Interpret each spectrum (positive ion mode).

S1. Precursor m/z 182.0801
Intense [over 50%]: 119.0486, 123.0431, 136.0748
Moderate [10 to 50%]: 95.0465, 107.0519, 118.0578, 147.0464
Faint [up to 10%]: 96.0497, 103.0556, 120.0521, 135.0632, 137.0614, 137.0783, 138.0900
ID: C9H12NO3+; most likely C9H11NO3 as [M+H]+. No structure assigned. A better scan would help confirm this. (p = 0.84). Retention time: 22 s.
Possible structures for C9H11NO3 [M+H]+ (probability): o-Tyrosine, NC(Cc1ccccc1O)C(=O)O: 30%; Tyrosine, NC(Cc1ccc(O)cc1)C(=O)O: 16%; 1-(aminomethyl)-1,3-dihydro-2-benzofuran-5,6-diol, NCC1OCc2cc(O)c(O)cc21: 4%; 3-Hydroxyphenylalanine, NC(Cc1cccc(O)c1)C(=O)O: 3%; none of these: 47%
Peak formulas, by exact mass: 138.0900 = C8H12NO+ (CO2 lost); 136.0748 = C8H10NO+ (CH2O2 lost); 123.0431 = C7H7O2+ (C2H5NO lost); 119.0486 = C8H7O+ (CH5NO2 lost)

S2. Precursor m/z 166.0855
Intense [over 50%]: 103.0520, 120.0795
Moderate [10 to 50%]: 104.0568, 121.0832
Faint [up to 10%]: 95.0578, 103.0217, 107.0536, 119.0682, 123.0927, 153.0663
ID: Ion formula probably C9H12NO2+. A better scan would help confirm this. Much of the strong signal is not assigned to this ion. Retention time: 24 s.

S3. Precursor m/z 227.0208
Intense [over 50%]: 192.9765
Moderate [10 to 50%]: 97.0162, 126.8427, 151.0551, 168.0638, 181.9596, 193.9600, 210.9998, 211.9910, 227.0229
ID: Reads as inorganic or metal-containing ion. A better scan would help confirm this. (p = 0.77). Retention time: 141 s.

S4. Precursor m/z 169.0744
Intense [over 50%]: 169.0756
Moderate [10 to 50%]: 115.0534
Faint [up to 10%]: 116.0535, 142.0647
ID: [M+H]+ of C11H8N2; best candidate, uncertain: Norharman, c1ccc2c(c1)[nH]c1cnccc12. (p = 0.53). Retention time: 153 s.
Possible structures for C11H8N2 [M+H]+ (probability): Norharman, c1ccc2c(c1)[nH]c1cnccc12: 53%; 5-Carboline, c1ccc2c(c1)[nH]c1ccncc12: 4%; none of these: 43%
Peak formulas, by exact mass: 169.0756 = C11H9N2+ precursor; 142.0647 = C10H8N+ (HCN lost); 115.0534 = C9H7+ (C2H2N2 lost)

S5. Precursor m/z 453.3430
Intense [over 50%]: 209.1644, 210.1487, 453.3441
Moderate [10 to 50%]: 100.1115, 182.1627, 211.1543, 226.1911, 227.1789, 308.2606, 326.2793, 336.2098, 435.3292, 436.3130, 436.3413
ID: Ion formula probably C24H45N4O4+. (p = 0.54). Retention time: 196 s.
Peak formulas, by exact mass: 453.3441 = C24H45N4O4+ precursor; 436.3130 = C24H42N3O4+ (NH3 lost); 435.3292 = C24H43N4O3+ (H2O lost); 227.1789 = C17H23+; 226.1911 = C12H24N3O+; 210.1487 = C12H20NO2+; 209.1644 = C12H21N2O+; 182.1627 = C10H20N3+; 100.1115 = C6H14N+

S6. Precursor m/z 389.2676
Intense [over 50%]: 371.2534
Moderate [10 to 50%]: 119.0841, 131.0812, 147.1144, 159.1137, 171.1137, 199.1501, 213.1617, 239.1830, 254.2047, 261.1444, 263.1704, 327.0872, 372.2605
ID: The ion is C24H37O4+. A better scan would help confirm this. Retention time: 261 s.

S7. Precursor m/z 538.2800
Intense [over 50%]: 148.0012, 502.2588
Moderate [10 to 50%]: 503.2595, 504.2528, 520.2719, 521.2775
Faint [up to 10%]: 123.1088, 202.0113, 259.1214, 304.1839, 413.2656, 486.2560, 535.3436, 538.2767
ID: [M+Na]+ of C26H45NO7S; a weak lead is Taurocholic acid, CC(CCC(=O)NCCS(=O)(=O)O)C1CCC2C3C(O)CC4CC(O)CCC4(C)C3CC(O)C12C or something close to it. (p = 0.60). Retention time: 265 s.
Possible structures for C26H45NO7S [M+Na]+ (probability): CC(CCC(=O)NCCS(=O)(=O)O)C1CCC2C3CC(O)C4CC(O)CCC4(C)C3CC(O)C12C: 7%; Taurocholic acid, CC(CCC(=O)NCCS(=O)(=O)O)C1CCC2C3C(O)CC4CC(O)CCC4(C)C3CC(O)C12C: 6%; CC(CCC(=O)NCCS(=O)(=O)O)C1CCC2C3C(O)CC4CC(O)CCC4(C)C3(O)CCC12C: 5%; none of these: 82%
Peak formulas, by exact mass: 538.2767 = C26H45NNaO7S+ precursor; 520.2719 = C26H43NNaO6S+ (H2O lost)

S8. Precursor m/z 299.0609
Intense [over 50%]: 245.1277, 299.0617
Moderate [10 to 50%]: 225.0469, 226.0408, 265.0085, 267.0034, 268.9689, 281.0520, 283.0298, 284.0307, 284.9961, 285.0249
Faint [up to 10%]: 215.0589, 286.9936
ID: Losses from the precursor: H2O to 281.0520. No confident formula. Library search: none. Retention time: 280 s.

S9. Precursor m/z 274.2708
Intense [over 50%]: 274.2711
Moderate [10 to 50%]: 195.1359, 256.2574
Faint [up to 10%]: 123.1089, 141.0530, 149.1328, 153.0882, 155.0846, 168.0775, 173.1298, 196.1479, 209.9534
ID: The ion is C16H36NO2+. A better scan would help confirm this. Retention time: 286 s.

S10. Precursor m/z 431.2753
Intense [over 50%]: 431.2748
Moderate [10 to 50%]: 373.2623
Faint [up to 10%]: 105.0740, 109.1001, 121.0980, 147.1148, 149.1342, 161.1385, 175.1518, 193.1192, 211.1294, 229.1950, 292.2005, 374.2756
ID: Ion formula probably C24H40NaO5+. A better scan would help confirm this. Retention time: 292 s.

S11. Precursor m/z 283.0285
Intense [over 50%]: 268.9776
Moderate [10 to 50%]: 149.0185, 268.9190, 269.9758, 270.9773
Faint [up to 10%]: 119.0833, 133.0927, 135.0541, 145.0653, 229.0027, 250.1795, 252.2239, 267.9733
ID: Reads as inorganic or metal-containing ion. A better scan would help confirm this. (p = 0.76). Retention time: 306 s.

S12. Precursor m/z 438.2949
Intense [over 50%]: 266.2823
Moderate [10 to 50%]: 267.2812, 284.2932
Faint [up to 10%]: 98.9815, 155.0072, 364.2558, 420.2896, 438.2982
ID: Tentatively the lipid LPE O-16:1 (C21H44NO6P, [M+H]+). A better scan would help confirm this. (p = 0.56). Retention time: 363 s.
Peak formulas, by exact mass: 438.2982 = C21H45NO6P+ precursor; 364.2558 = C18H39NO4P+ (C3H6O2 lost); 284.2932 = C18H38NO+; 266.2823 = C18H36N+

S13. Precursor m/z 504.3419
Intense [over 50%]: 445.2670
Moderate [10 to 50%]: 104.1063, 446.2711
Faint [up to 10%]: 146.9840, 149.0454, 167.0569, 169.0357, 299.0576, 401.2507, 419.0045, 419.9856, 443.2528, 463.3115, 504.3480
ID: Tentatively the lipid LPC O-16:0 (C24H52NO6P, [M+Na]+). A better scan would help confirm this. (p = 0.55). Retention time: 363 s.
Peak formulas, by exact mass: 445.2670 = C21H43NaO6P+ (C3H9N lost); 146.9840 = C4H4O4P+; 104.1063 = C5H14NO+

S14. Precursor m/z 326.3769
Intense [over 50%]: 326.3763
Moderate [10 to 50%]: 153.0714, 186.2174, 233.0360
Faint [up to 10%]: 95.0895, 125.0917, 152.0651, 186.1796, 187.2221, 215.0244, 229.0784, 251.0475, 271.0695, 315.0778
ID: Ion formula probably C22H48N+. Retention time: 380 s.

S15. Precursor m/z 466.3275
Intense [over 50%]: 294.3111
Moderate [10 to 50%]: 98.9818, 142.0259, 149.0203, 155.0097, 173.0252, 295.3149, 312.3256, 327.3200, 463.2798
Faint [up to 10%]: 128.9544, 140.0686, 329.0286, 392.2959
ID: Probably LPE O-18:1, C23H48NO6P, as [M+H]+. (p = 0.76). Retention time: 388 s.
Peak formulas, by exact mass: 312.3256 = C20H42NO+; 294.3111 = C20H40N+; 155.0097 = C3H8O5P+; 142.0259 = C2H9NO4P+; 140.0686 = C7H10NO2+

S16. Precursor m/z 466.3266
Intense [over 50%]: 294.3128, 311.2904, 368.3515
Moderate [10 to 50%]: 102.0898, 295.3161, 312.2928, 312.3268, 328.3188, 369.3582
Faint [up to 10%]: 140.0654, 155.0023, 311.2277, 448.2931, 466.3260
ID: C23H49NO6P+; most likely C23H48NO6P as [M+H]+. No structure assigned. (p = 0.88). Retention time: 397 s.
Peak formulas, by exact mass: 466.3260 = C23H49NO6P+ precursor; 368.3515 = C23H46NO2+ (H3PO4 lost); 328.3188 = C20H42NO2+; 312.3268 = C20H42NO+; 311.2904 = C20H39O2+; 294.3128 = C20H40N+; 102.0898 = C5H12NO+

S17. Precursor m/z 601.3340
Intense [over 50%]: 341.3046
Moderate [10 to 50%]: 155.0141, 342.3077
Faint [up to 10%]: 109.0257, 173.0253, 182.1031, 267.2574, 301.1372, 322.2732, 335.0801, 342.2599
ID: Probably LPI 18:0, C27H53O12P, as [M+H]+. A better scan would help confirm this. (p = 0.71). Retention time: 404 s.
Peak formulas, by exact mass: 341.3046 = C21H41O3+; 301.1372 = C11H26O7P+

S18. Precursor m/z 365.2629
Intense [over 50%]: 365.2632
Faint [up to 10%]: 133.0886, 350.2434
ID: The ion is C20H38NaO4+. Another ion of the same compound would help confirm this. Retention time: 428 s.

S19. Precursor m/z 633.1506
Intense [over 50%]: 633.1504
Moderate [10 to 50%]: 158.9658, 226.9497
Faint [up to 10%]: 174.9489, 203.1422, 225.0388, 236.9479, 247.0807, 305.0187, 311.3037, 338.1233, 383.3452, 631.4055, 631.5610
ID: Reads as siloxane background ion. A better scan would help confirm this. (p = 0.89). Retention time: 491 s.

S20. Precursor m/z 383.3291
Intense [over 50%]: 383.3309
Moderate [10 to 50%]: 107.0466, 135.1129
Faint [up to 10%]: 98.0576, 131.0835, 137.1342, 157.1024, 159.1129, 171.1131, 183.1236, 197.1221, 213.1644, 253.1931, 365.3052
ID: No confident formula. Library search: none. Retention time: 493 s.

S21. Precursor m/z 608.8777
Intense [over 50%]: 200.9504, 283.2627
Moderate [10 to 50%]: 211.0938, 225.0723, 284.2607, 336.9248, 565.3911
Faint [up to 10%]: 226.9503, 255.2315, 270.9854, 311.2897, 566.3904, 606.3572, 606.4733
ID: Reads as inorganic or metal-containing ion. A better scan would help confirm this. (p = 0.78). Retention time: 512 s.

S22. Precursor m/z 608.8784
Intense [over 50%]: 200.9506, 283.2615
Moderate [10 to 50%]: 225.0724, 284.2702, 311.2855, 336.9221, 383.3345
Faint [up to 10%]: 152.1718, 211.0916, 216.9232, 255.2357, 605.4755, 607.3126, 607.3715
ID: Reads as inorganic or metal-containing ion. A better scan would help confirm this. (p = 0.78). Retention time: 516 s.

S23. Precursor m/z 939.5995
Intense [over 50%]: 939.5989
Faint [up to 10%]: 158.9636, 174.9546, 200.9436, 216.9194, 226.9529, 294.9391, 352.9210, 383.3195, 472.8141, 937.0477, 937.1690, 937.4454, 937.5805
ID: Ion formula probably C51H88O13P+. A better scan would help confirm this. Retention time: 516 s.

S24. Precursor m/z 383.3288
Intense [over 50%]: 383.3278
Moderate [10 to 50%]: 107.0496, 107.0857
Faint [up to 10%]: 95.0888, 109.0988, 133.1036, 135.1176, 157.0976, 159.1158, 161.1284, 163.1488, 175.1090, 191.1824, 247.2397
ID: [M+H]+ of C27H42O; best candidate, uncertain: CC(C)CCCC(C)C1CCC2C3=CC=C4CC(=O)CCC4(C)C3CCC21C. Retention time: 520 s.

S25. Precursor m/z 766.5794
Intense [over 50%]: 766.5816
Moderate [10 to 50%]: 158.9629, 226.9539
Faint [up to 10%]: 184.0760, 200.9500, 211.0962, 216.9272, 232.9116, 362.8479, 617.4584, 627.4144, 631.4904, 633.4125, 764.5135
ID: Ion formula probably C42H81NNaO9+. Another ion of the same compound would help confirm this. Retention time: 537 s.

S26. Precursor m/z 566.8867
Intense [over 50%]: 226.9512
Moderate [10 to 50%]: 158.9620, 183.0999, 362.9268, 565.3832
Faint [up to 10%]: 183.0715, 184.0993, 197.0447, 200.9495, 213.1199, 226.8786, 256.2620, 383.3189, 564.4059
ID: Reads as inorganic or metal-containing ion. A better scan would help confirm this. (p = 0.69). Retention time: 540 s.

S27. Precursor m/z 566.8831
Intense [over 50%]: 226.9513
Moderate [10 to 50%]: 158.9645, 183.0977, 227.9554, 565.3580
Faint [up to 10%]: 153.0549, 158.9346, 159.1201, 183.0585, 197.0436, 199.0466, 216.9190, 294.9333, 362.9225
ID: Probably not a sample metabolite as such: salt cluster ion, C8O8F12Na5+. (p = 0.86). Retention time: 542 s.

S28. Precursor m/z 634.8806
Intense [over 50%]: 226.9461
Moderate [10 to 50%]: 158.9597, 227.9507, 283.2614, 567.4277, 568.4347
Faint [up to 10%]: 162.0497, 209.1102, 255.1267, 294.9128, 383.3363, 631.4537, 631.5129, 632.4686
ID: Reads as inorganic or metal-containing ion. A better scan would help confirm this. (p = 0.78). Retention time: 542 s.

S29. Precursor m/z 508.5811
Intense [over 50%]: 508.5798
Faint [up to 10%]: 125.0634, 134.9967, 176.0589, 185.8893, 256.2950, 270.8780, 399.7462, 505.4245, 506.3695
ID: Ion formula probably C35H74N+. A better scan would help confirm this. Retention time: 542 s.

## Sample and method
Source given for the study: animalia
MS platform: maXis
Preparation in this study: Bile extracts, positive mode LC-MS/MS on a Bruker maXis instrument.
Method: positive mode LC-MS/MS, maXis
Material: bile
Dataset: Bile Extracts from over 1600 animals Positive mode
